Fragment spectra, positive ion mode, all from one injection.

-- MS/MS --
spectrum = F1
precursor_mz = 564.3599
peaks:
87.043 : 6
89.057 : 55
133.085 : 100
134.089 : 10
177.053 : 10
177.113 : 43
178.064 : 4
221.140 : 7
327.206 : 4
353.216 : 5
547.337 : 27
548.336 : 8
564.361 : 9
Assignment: The ion is C24H54NO13+. A better scan would help confirm this. tR 199 s.

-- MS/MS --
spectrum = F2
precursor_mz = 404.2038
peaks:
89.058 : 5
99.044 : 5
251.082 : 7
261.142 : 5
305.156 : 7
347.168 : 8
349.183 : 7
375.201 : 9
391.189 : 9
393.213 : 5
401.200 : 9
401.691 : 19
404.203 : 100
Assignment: By mass alone: 99.044 C5H7O2+, 89.058 C4H9O2+. Possible markers: 89.058 (polyethylene glycol unit). tR 214 s.

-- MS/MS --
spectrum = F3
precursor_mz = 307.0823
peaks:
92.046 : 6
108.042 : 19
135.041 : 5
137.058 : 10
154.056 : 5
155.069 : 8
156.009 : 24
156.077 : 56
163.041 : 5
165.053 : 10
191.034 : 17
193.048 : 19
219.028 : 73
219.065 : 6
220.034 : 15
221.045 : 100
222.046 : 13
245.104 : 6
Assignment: Best ion formula, uncertain: C15H15O7+. tR 235 s.

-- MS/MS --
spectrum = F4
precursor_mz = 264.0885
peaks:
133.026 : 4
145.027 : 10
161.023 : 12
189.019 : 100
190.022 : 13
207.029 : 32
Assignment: Formula candidates: C13H14NO5+ (score 0.52, explains 80%). The first would be C13H13NO5 as [M+H]+. tR 246 s.

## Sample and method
Sample origin: Leptospira
Mass spectrometer: maXis
Method: C18 LC-MS/MS positive mode, maXis
Medium: minimal medium
Strain: V10
Dataset: Leptospira-media-test
Tags: Leptospira media
Repository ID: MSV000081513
